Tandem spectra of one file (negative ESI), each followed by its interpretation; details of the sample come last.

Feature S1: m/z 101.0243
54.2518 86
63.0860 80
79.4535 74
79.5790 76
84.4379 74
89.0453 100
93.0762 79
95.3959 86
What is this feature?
Composition C4H5O3-; not identified further. This scan alone may not settle the call. Some main peaks are unassigned, so the spectrum may be mixed. The spectrum may be mixed. Retention 7.5 min. CE 35.

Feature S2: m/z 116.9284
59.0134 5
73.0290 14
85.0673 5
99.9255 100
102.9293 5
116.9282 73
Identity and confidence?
Reads as inorganic or metal-containing ion. Retention 7.5 min. CE 35.

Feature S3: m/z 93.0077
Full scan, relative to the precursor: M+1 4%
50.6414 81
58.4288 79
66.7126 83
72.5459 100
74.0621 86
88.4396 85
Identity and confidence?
Reads as inorganic or metal-containing ion. This scan alone may not settle the call. Retention 7.5 min. CE 35.

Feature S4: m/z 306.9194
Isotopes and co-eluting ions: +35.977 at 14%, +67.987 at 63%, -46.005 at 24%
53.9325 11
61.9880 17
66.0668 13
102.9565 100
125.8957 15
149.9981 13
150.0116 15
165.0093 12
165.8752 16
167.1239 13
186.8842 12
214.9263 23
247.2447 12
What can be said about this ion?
Reads as inorganic or metal-containing ion. Retention 7.5 min. CE 35.

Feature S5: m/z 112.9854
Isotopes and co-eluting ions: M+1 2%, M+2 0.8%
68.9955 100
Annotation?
[M-H]- of C2HF3O2, probably Trifluoroacetic acid, O=C(O)C(F)(F)F. Retention 7.5 min. CE 35.
Assigned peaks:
  68.9955 CF3- loss of CO2
Chance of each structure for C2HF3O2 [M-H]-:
  Trifluoroacetic acid, O=C(O)C(F)(F)F 0.81
  something else 0.19

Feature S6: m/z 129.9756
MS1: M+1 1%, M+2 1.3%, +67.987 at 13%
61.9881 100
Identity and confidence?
Reads as inorganic or metal-containing ion. This scan alone may not settle the call. Retention 7.5 min. CE 35.

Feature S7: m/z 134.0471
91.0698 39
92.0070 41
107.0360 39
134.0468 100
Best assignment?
Composition C5H4N5-; not identified further. This scan alone may not settle the call. Retention 7.5 min. CE 35.

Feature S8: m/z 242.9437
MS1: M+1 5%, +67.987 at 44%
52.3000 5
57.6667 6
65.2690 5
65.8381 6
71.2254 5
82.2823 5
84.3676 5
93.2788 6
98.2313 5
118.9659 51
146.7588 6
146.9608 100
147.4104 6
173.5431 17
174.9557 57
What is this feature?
Reads as inorganic or metal-containing ion. This scan alone may not settle the call. Retention 7.5 min. CE 35.

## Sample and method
Organism or sample type: Vibrio cholerae
Mass spectrometer: Thermo Fusion Orbitrap
Strain: N16961 background
Method: rp neg
Material: bacterial cells
Sample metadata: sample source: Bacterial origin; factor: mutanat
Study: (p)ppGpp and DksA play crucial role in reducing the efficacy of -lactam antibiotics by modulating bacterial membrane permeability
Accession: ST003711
